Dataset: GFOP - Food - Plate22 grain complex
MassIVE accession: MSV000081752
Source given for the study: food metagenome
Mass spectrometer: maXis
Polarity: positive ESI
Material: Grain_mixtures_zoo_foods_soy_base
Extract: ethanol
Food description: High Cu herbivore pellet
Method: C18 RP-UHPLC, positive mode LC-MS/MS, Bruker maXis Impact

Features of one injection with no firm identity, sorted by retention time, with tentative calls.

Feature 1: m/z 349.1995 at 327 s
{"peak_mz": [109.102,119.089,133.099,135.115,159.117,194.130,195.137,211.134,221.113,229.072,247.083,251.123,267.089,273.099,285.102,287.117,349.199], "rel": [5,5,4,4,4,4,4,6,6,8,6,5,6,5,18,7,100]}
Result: Small ions: 159.117 C12H15+, 109.102 C8H13+. Formula: undetermined. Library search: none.

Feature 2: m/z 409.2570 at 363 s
{"peak_mz": [335.219,336.219,351.181,367.180,407.188,407.246,409.257], "rel": [14,3,3,2,2,3,100], "annotation": ["C18H32NaO4+","","","","","","C21H38NaO6+ (precursor)"]}
Result: Likely formula C21H38O6 ([M+Na]+, ion C21H38NaO6+).
Ranked candidates for C21H38O6 [M+Na]+: 6-deoxyerythronolide B, CCC1OC(=O)C(C)C(O)C(C)C(O)C(C)CC(C)C(=O)C(C)C(O)C1C (0.17); none of these (0.83)

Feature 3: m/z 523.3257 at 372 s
{"peak_mz": [121.102,125.095,133.100,135.116,141.019,149.092,175.145,201.161,211.093,219.172,277.217,335.220,336.225,351.188,369.193,405.352,423.366,521.312,523.325], "rel": [3,4,5,5,4,3,3,3,7,3,4,18,4,4,8,4,3,11,100], "annotation": ["C9H13+","C8H13O+","","","C6H5O4+","","","","C9H16NaO4+","C13H24NaO+","C18H29O2+","","","","C19H29O7+","","","","C27H48NaO8+ (precursor)"]}
Result: Likely formula C27H48O8 ([M+Na]+, ion C27H48NaO8+). This scan alone may not settle the call.

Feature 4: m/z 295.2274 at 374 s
{"peak_mz": [79.054,81.070,91.055,93.069,95.049,95.086,97.102,105.071,107.085,109.067,109.100,117.071,119.084,121.066,121.102,125.097,129.071,131.086,133.064,133.102,135.118,141.128,145.100,147.115,149.098,151.112,152.116,157.102,161.130,163.112,165.129,171.118,179.141,185.132,277.215,293.212], "rel": [16,29,21,11,30,28,11,18,24,9,10,7,19,10,30,10,9,12,7,20,21,8,22,21,13,100,7,11,9,37,22,10,9,9,15,17], "annotation": ["C6H7+","C6H9+","C7H7+","C7H9+","C6H7O+","C7H11+","C7H13+","C8H9+","C8H11+","","C8H13+","","","","C9H13+","C8H13O+","","C10H11+","","C10H13+","C10H15+","C9H17O+","C11H13+","","","C10H15O+","","C12H13+","","C11H15O+","","","","","C18H29O2+",""]}
Result: Tentatively the lipid FA 18:3;O (C18H30O3, [M+H]+).

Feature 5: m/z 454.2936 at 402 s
{"peak_mz": [140.068,277.217,282.280,283.283,293.212,333.177,335.187,353.200], "rel": [8,3,100,31,5,4,7,4], "annotation": ["","","C18H36NO+","","C18H29O3+","","",""]}
Result: Tentatively the lipid LPE 16:0 (C21H44NO7P, [M+H]+). This scan alone may not settle the call.

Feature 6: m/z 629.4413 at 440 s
{"peak_mz": [153.092,195.100,279.234,295.223,317.162,317.209,318.211,319.221,321.242,322.245,333.205,334.209,335.174,335.218,336.224,337.105,337.205,337.236,339.191,351.183,361.231,369.194,467.300,627.377,627.426], "rel": [3,3,4,3,3,100,18,9,12,3,12,5,3,26,5,7,5,4,7,14,5,26,5,5,9], "annotation": ["","","C18H31O2+","","","C18H30NaO3+","","","","","","","","C18H32NaO4+","","","","","","","","","","",""]}
Result: Likely formula C36H62O7 ([M+Na]+, ion C36H62NaO7+). Class: Fatty Acyls.

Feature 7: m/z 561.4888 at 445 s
{"peak_mz": [81.070,95.085,109.101,135.118,149.132,159.117,161.132,165.164,173.132,209.154,223.170,267.122,279.234,293.250,301.218,307.266,321.279,335.298,391.360,405.372,413.339,419.389,420.393,431.350,431.387,433.403,434.408,435.350,445.367,449.360,450.366,463.380,525.467,543.480,544.482,561.489], "rel": [4,5,6,4,3,4,3,5,3,4,3,12,3,8,4,15,7,6,3,5,4,9,3,4,5,10,4,5,3,11,4,7,5,12,7,100], "annotation": ["C6H9+","C7H11+","C8H13+","C10H15+","C11H17+","C12H15+","C12H17+","C12H21+","C13H17+","C13H21O2+","C14H23O2+","","","","C20H29O2+","","C21H37O2+","","","C27H49O2+","","C28H51O2+","","C28H47O3+","C29H51O2+","C29H53O2+","","C27H47O4+","C29H49O3+","C28H49O4+","","C29H51O4+","C36H61O2+","C36H63O3+","C36H64O3+•","C36H65O4+ (precursor)"]}
Result: Ion formula C36H65O4+; adduct and structure open. Class: Fatty Acyls.

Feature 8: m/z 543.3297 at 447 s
{"peak_mz": [99.082,111.080,119.088,265.107,499.343,540.356,543.331], "rel": [2,2,2,3,3,2,100], "annotation": ["","C7H11O+","","C14H17O5+","C29H48NaO5+","","C30H48NaO7+ (precursor)"]}
Result: Tentative composition C30H48NaO7+.
Ranked candidates for C30H48O7 [M+Na]+: Platicodigenin, CC1(C)CCC2(C(=O)O)C(O)CC3(C)C(=CCC4C5(C)CC(O)C(O)C(CO)(CO)C5CCC43C)C2C1 (0.11); CC1(C)CCC2(C(=O)O)CCC3(C)C(=CCC4C5(C)CC(O)C(O)C(CO)(CO)C5CCC43C)C2C1O (0.03); none of these (0.86)

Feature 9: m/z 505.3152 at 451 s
{"peak_mz": [121.104,125.096,135.115,209.081,211.094,211.141,212.099,317.211,318.208,319.223,336.324,353.202,503.299,503.334,505.315], "rel": [6,6,6,5,77,8,12,45,6,7,5,5,14,10,100], "annotation": ["","C8H13O+","","C11H13O4+","C9H16NaO4+","","","","","C18H32NaO3+","","","","","C27H46NaO7+ (precursor)"]}
Result: Tentative composition C27H46NaO7+.

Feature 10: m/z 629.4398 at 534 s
{"peak_mz": [195.099,301.213,317.208,318.217,319.227,321.244,331.194,331.214,333.203,335.220,336.218,349.201,353.228,626.412,627.426,629.439], "rel": [4,3,21,3,20,5,4,5,8,27,8,9,4,4,23,100], "annotation": ["C9H16NaO3+","C18H30NaO2+","C18H30NaO3+","","","C20H33O3+","","C17H31O6+","C18H30NaO4+","","","","","","","C36H62NaO7+ (precursor)"]}
Result: Likely formula C36H62O7 ([M+Na]+, ion C36H62NaO7+).

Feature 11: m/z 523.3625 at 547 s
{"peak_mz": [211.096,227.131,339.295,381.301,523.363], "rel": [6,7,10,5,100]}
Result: Tentative composition C28H52NaO7+. This scan alone may not settle the call.

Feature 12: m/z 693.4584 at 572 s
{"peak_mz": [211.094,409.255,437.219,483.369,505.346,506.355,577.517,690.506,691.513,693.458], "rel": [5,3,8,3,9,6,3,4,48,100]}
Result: Ion formula C37H66NaO10+; adduct and structure open. This scan alone may not settle the call.

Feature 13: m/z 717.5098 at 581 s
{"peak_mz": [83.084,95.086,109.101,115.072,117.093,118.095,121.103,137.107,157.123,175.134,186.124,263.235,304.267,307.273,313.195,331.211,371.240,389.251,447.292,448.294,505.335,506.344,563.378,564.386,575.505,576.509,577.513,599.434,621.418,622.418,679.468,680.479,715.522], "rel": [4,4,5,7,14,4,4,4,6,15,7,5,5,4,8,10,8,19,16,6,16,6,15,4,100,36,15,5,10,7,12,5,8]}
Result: Small ions: 157.123 C9H17O2+, 109.101 C8H13+. Formula: undetermined. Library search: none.

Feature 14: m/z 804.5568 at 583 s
{"peak_mz": [146.981,184.073,185.077,301.147,413.269,414.277,465.242,509.388,599.502,600.514,621.488,622.488,623.508,745.480,746.485,747.482,801.541,804.557], "rel": [79,32,5,5,50,11,5,5,24,9,76,38,7,66,19,10,6,100], "annotation": ["C2H5NaO4P+","","","","","","C25H38O6P+","","","","","","","C41H71NaO8P+","","","","C44H80NNaO8P+ (precursor)"]}
Result: Tentatively the lipid PC 36:4 (C44H80NO8P, [M+Na]+).

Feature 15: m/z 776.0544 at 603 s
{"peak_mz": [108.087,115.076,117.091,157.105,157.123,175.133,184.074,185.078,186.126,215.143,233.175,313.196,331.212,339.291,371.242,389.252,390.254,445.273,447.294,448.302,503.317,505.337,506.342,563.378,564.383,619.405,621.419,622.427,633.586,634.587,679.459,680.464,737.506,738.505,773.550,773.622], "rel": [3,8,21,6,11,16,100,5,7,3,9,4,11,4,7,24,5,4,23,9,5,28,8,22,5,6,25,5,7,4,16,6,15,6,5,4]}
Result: Small ions: 157.123 C9H17O2+, 115.076 C6H11O2+. Formula: undetermined. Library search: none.

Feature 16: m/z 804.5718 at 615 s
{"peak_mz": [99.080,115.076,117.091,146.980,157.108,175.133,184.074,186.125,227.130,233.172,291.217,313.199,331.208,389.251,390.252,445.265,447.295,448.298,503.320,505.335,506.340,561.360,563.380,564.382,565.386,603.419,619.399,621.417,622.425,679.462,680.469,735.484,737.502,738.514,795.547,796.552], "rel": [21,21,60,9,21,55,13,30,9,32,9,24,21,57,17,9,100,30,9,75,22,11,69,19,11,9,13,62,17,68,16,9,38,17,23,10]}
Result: Small ions: 157.108 C6H13N4O+, 115.076 C6H11O2+. Formula: undetermined. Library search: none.
